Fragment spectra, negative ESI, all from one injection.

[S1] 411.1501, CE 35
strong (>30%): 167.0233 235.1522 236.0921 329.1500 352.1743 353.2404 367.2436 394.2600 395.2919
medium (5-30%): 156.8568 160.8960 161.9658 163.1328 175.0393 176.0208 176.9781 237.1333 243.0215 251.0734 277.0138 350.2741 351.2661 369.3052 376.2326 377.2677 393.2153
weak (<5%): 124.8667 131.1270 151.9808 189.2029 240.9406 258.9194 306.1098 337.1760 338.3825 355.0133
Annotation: Composition C16H27O12-; not identified further. This scan alone may not settle the call. Much of the strong signal is not assigned to this ion. Elutes at 1851 s.

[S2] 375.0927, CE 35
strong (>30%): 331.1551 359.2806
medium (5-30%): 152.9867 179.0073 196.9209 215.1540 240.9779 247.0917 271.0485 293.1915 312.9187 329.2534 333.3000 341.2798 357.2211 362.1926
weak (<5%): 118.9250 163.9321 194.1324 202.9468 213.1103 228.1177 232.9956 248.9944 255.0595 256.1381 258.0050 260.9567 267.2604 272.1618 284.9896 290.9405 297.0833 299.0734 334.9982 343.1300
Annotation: Ion formula probably C15H19O11-. Another ion of the same compound would help confirm this. Much of the strong signal is not assigned to this ion. Elutes at 1853 s.

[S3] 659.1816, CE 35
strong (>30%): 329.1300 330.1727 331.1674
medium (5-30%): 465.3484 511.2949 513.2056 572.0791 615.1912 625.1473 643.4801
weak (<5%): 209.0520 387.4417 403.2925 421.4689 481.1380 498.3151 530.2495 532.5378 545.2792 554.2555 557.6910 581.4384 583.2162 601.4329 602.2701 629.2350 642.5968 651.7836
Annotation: Ion formula probably C28H35O18-. This scan alone may not settle the call. Much of the strong signal is not assigned to this ion. Elutes at 1856 s.

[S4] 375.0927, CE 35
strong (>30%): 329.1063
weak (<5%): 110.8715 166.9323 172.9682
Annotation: Ion formula probably C15H19O11-. Another ion of the same compound would help confirm this. Much of the strong signal is not assigned to this ion. Elutes at 1857 s.

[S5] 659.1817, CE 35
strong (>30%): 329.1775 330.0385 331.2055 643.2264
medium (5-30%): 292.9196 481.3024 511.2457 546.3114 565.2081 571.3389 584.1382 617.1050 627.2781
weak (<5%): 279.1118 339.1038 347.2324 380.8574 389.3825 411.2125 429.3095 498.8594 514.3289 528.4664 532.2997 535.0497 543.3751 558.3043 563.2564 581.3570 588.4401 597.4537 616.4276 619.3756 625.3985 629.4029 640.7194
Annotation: Ion formula probably C28H35O18-. Elutes at 1858 s.

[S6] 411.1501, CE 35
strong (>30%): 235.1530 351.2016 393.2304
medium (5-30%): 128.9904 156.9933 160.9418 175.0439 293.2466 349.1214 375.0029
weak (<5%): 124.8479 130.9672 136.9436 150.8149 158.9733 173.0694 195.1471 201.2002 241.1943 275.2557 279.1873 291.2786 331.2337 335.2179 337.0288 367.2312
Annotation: Composition C16H27O12-; not identified further. This scan alone may not settle the call. Much of the strong signal is not assigned to this ion. Elutes at 1859 s.

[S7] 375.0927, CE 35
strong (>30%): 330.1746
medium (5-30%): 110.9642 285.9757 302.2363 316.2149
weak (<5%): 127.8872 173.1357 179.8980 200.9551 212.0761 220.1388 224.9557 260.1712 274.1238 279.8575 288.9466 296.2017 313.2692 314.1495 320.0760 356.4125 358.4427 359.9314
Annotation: Ion formula probably C15H19O11-. Another ion of the same compound would help confirm this. Much of the strong signal is not assigned to this ion. Elutes at 1859 s.

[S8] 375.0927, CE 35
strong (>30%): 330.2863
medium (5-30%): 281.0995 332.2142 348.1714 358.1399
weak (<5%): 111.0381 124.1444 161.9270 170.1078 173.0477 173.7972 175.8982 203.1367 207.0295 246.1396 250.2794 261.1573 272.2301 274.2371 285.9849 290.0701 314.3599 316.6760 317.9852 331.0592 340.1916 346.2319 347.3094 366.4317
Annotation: Ion formula probably C15H19O11-. Another ion of the same compound would help confirm this. Much of the strong signal is not assigned to this ion. Elutes at 1862 s.

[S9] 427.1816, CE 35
strong (>30%): 265.1167 295.1408 [C12H23O8-]
medium (5-30%): 160.9547 247.1100 381.2165
weak (<5%): 124.9552 142.8237 148.9436 158.9755 190.9823 233.2911 241.0152 293.2126 383.1730 391.2607 409.2607
Annotation: Ion formula probably C17H31O12-. Elutes at 1862 s.

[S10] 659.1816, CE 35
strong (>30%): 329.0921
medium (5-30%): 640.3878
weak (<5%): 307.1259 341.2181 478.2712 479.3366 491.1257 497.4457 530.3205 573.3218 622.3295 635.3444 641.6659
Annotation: Ion formula probably C28H35O18-. This scan alone may not settle the call. Much of the strong signal is not assigned to this ion. Elutes at 1864 s.

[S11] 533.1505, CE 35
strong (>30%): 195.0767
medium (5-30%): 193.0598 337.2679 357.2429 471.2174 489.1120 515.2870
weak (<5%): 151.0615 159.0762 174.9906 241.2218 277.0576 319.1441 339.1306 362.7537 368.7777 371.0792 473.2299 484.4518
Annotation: Composition C22H29O15-; not identified further. This scan alone may not settle the call. Much of the strong signal is not assigned to this ion. Elutes at 1865 s.

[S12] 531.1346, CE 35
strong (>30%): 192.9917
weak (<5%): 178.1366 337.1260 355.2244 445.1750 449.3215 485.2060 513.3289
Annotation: Ranked ion formulas (unconfirmed): C27H23N4O6S- (66% of fragment height). Elutes at 1869 s.

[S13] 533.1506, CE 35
strong (>30%): 195.0303 [C9H7O5-] 196.0963
medium (5-30%): 277.1641 337.2401 338.2521 357.1494 358.0912 472.2637 489.6548 490.3173 515.3254 516.3510
weak (<5%): 157.0108 175.0053 180.9742 216.9683 217.9571 319.1213 325.0918 339.3984 343.3667 344.1050 359.9587 367.4189 372.2179 404.8978 415.2950 426.2592 454.2062 471.2498 474.2289 497.3653
Annotation: Ion formula probably C22H29O15-. Elutes at 1872 s.

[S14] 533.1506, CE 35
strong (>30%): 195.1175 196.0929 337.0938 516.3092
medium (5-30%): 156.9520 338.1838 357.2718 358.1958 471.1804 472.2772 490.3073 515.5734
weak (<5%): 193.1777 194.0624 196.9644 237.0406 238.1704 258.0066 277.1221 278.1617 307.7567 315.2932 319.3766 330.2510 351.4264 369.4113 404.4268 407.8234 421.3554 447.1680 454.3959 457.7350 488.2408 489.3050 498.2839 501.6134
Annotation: Composition C22H29O15-; not identified further. This scan alone may not settle the call. Much of the strong signal is not assigned to this ion. Elutes at 1874 s.

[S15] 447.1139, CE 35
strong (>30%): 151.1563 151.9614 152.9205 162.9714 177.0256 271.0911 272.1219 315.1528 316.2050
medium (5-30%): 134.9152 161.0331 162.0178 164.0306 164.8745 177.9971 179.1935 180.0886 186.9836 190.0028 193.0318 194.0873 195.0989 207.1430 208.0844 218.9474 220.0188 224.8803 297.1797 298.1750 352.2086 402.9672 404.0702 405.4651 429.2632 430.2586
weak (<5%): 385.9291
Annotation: Composition C18H23O13-; not identified further. This scan alone may not settle the call. Much of the strong signal is not assigned to this ion. Elutes at 1875 s.

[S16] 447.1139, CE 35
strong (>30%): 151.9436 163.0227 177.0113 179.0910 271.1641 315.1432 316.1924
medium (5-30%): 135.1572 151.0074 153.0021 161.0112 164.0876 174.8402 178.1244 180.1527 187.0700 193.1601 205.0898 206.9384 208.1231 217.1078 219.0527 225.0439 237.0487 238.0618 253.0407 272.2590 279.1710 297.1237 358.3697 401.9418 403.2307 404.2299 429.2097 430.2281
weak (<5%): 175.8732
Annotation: Composition C18H23O13-; not identified further. This scan alone may not settle the call. Much of the strong signal is not assigned to this ion. Elutes at 1877 s.

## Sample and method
Listed for the study as a whole: Petroselinum crispum, blank sample
Acquired on: LTQ-FT (Thermo Fisher Scientific)
Sample: treatment: cultivation shelf grown; cultivar: Paramount; tissue: root; organism: Petroselinum crispum
Dataset: LC-MS analysis of parsley
